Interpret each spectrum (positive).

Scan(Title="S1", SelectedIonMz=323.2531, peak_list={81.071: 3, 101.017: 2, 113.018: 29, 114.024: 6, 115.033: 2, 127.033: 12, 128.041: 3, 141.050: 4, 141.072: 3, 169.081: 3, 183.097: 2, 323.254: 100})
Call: Small ions: 141.072 C11H9+, 81.071 C6H9+. Ranked ion formulas (unconfirmed): C19H35N2S+, score 0.26. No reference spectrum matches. tR 415 s.

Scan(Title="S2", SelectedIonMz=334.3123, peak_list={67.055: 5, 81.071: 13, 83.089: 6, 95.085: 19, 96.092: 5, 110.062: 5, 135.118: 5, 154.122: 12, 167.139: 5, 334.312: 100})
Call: Tentative composition C22H40NO+. tR 503 s.

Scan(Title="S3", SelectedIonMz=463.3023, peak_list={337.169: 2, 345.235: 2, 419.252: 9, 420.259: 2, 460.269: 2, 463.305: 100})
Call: Tentative composition C25H44NaO6+. A better scan would help confirm this. tR 415 s.

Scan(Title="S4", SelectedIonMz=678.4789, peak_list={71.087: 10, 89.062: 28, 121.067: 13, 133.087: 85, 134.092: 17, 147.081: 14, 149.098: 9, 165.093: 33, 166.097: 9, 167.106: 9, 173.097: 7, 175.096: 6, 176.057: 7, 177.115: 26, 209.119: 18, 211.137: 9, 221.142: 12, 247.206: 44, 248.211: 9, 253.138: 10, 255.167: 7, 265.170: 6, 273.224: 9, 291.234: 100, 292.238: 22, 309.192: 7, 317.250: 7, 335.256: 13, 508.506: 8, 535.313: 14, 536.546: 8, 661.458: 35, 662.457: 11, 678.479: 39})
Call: Losses from the precursor: NH3 to 661.458. Tentatively CCCCCCCCCc1ccc(OCCOCCOCCOCCOCCOCCOCCOCCOCCOCCO)cc1 or a related isomer (C35H64O11, [M+NH4]+). tR 412 s.
Candidates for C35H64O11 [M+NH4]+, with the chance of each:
- CCCCCCCCCc1ccc(OCCOCCOCCOCCOCCOCCOCCOCCOCCOCCO)cc1 27%
- CCCCCCC(C)(C)c1ccc(OCCOCCOCCOCCOCCOCCOCCOCCOCCOCCO)cc1 16%
- CC(C)CC(C)CC(C)c1ccc(OCCOCCOCCOCCOCCOCCOCCOCCOCCOCCO)cc1 4%
- none of these 53%

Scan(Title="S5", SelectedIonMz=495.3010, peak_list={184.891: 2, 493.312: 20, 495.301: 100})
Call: Tentative composition C33H39N2O2+. A better scan would help confirm this. tR 541 s.

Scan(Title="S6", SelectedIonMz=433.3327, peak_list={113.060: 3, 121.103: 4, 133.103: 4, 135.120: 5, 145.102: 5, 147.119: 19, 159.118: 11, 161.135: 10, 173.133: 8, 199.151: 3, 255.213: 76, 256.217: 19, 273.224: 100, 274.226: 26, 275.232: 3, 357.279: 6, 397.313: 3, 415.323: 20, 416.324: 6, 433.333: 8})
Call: Losses from the precursor: H2O to 415.323. Tentatively Barbourgenin, CC1C2C(CC3C4CCC5CC(O)CCC5(C)C4CCC32C)OC12CCC(CO)CO2 or a related isomer (C27H44O4, [M+H]+). tR 412 s.

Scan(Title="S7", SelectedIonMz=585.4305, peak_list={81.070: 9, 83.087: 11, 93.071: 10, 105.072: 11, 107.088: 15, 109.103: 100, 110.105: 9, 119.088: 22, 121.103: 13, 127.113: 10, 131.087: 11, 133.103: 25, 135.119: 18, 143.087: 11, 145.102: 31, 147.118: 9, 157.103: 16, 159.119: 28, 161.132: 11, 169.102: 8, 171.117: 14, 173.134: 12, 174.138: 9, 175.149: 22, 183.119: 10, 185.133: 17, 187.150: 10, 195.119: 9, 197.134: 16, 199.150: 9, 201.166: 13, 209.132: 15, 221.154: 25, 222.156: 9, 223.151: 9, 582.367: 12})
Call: Ion C40H57O3+, likely [M+H]+ of C40H56O3; structure open. Class: Prenol lipids. tR 511 s.
Candidates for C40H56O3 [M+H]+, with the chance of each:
- Antheraxanthin, CC(C=CC=C(C)C=CC1=C(C)CC(O)CC1(C)C)=CC=CC=C(C)C=CC=C(C)C=CC12OC1(C)CC(O)CC2(C)C 24%
- capsanthin, CC(C=CC=C(C)C=CC(=O)C1(C)CC(O)CC1(C)C)=CC=CC=C(C)C=CC=C(C)C=CC1=C(C)CC(O)CC1(C)C 21%
- CC(=O)CCCC(C)(C)C(=O)C=CC(C)=CC=CC(C)=CC=CC=C(C)C=CC=C(C)C=CC12OC1(C)CCCC2(C)C 4%
- none of these 51%

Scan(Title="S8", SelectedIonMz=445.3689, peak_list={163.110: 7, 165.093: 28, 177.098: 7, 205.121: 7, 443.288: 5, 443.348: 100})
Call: Composition C29H49O3+; not identified further. A better scan would help confirm this. tR 485 s.

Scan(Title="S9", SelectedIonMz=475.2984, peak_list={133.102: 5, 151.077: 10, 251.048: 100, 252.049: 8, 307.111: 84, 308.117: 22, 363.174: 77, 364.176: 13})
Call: Ion C28H44O4P+, likely [M+H]+ of C28H43O4P; structure open. Class: Organic phosphoric acids and derivatives. tR 465 s.
Candidates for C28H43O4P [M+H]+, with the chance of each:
- bis(2,4-ditert-butylphenyl) hydrogen phosphate, CC(C)(C)c1ccc(OP(=O)(O)Oc2ccc(C(C)(C)C)cc2C(C)(C)C)c(C(C)(C)C)c1 30%
- bis(2,6-ditert-butylphenyl) hydrogen phosphate, CC(C)(C)c1cccc(C(C)(C)C)c1OP(=O)(O)Oc1c(C(C)(C)C)cccc1C(C)(C)C 7%
- CC(C)(C)CC(C)(C)c1ccc(OP(=O)(O)Oc2ccc(C(C)(C)CC(C)(C)C)cc2)cc1 4%
- bis(3,5-ditert-butylphenyl) hydrogen phosphate, CC(C)(C)c1cc(OP(=O)(O)Oc2cc(C(C)(C)C)cc(C(C)(C)C)c2)cc(C(C)(C)C)c1 3%
- none of these 56%

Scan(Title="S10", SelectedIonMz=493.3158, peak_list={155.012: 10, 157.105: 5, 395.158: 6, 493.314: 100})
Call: Tentative composition C26H46NaO7+. A better scan would help confirm this. tR 431 s.

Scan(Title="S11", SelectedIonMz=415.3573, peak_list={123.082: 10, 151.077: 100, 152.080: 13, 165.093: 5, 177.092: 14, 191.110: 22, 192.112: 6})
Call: Ion C28H47O2+, likely [M+H]+ of C28H46O2; structure open. Class: Prenol lipids. tR 507 s.
Candidates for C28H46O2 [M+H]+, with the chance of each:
- CC(C)=CCCC(C)CCCC(C)CCCC1(C)CCc2cc(O)c(C)c(C)c2O1 28%
- CC(C)=CCCC(C)CCCC(C)CCCC1(C)CCc2c(C)c(O)cc(C)c2O1 13%
- none of these 59%

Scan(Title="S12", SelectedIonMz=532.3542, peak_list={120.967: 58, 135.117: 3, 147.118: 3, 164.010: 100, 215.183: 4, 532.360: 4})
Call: Tentatively CC(C)CCCC(C)C1CCC2C3CC=C4CC(OP(=O)(O)OCCN)CCC4(C)C3CCC12C or a related isomer (C29H52NO4P, [M+Na]+). Class: Steroids and steroid derivatives. tR 475 s.
Candidates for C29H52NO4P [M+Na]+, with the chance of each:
- CC(C)CCCC(C)C1CCC2C3CC=C4CC(OP(=O)(O)OCCN)CCC4(C)C3CCC12C 24%
- none of these 76%

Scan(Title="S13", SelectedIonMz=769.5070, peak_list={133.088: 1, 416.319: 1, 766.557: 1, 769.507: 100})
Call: Ion C40H74NaO12+, likely [M+Na]+ of C40H74O12; structure open. Class: Benzene and substituted derivatives. Another ion of the same compound would help confirm this. tR 461 s.

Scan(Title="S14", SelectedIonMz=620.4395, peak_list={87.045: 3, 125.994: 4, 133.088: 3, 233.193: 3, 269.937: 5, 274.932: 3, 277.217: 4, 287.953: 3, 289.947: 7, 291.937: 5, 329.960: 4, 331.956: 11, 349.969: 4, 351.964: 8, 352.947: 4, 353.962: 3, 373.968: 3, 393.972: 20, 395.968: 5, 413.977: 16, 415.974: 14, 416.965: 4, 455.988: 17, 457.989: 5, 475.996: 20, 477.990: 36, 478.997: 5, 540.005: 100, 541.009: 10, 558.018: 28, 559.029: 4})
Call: Composition C32H62NO10+; not identified further. A better scan would help confirm this. Much of the strong signal is not assigned to this ion. tR 427 s.

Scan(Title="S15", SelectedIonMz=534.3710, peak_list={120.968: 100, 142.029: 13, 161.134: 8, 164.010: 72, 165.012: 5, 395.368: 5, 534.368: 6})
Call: Ion C29H54NNaO4P+, likely [M+Na]+ of C29H54NO4P; structure open. tR 484 s.

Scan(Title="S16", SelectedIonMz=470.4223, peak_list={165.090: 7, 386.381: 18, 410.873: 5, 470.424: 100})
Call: Tentative composition C28H56NO4+. tR 446 s.
Candidates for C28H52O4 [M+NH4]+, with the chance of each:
- didodecyl (Z)-but-2-enedioate, CCCCCCCCCCCCOC(=O)C=CC(=O)OCCCCCCCCCCCC 14%
- none of these 86%

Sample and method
Organism: Homo sapiens
Mass spectrometer: maXis
Study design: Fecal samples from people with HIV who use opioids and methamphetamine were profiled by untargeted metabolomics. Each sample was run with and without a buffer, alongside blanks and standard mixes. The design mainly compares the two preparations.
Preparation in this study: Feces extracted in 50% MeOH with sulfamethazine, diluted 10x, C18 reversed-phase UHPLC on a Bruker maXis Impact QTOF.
Sample: material: feces; method: C18 RP-UHPLC, Bruker maXis Impact; extract: 50% methanol; treatment: no buffer; clinical group: HIV infection with opioid and methamphetamine addiction
Study: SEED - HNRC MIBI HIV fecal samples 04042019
